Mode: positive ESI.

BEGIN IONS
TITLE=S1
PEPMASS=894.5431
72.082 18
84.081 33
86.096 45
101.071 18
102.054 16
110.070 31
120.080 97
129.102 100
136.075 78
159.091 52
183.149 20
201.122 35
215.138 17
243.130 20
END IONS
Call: Low-mass fragments fit 110.070 C5H8N3+, 102.054 C4H8NO2+, 101.071 C4H9N2O+, 86.096 C5H12N+, 84.081 C5H10N+. No confident formula. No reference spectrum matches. Retention time: 5.0 min.

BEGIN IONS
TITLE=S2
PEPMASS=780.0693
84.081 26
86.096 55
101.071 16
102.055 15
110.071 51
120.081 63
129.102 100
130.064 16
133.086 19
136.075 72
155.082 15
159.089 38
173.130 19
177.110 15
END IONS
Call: Low-mass fragments fit 133.086 C6H13O3+, 110.071 C5H8N3+, 102.055 C4H8NO2+, 101.071 C4H9N2O+, 86.096 C5H12N+, 84.081 C5H10N+. No confident formula. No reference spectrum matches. Retention time: 5.0 min.

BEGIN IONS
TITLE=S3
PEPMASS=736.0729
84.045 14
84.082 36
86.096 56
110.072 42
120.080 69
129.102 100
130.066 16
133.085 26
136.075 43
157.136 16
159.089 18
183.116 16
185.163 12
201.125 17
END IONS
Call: Low-mass fragments fit 86.096 C5H12N+. No confident formula. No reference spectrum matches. Retention time: 5.0 min.

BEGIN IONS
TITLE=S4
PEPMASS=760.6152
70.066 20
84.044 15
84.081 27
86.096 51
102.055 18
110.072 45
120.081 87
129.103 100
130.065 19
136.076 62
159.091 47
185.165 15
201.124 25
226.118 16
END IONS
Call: Low-mass fragments fit 130.065 C9H8N+, 102.055 C4H8NO2+, 86.096 C5H12N+, 84.081 C5H10N+, 84.044 C4H6NO+. No confident formula. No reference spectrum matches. Retention time: 5.0 min.

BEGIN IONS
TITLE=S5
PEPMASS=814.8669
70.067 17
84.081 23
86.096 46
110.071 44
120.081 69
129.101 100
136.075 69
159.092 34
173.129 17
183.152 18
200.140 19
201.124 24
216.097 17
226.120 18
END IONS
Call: Low-mass fragments fit 110.071 C5H8N3+, 86.096 C5H12N+, 84.081 C5H10N+. No confident formula. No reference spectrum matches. Retention time: 5.0 min.

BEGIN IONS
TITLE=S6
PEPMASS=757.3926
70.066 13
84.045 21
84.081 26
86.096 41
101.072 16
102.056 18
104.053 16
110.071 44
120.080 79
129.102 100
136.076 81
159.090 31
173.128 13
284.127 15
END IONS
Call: Low-mass fragments fit 102.056 C4H8NO2+, 86.096 C5H12N+, 84.081 C5H10N+, 84.045 C4H6NO+. No confident formula. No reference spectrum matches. Retention time: 5.0 min.

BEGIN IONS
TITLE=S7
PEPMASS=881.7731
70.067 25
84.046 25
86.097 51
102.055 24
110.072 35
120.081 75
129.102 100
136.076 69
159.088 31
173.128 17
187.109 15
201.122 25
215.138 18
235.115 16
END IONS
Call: Low-mass fragments fit 173.128 C8H17N2O2+, 102.055 C4H8NO2+, 86.097 C5H12N+. No confident formula. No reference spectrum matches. Retention time: 5.1 min.

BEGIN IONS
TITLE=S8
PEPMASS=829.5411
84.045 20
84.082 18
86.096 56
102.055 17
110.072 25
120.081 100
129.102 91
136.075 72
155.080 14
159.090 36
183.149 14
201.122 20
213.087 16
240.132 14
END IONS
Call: Low-mass fragments fit 102.055 C4H8NO2+, 86.096 C5H12N+, 84.045 C4H6NO+. No confident formula. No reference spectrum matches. Retention time: 5.1 min.

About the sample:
Source: Homo sapiens
MS platform: impact
Sample: clinical group: inflammatory bowel disease; material: intestinal biopsy
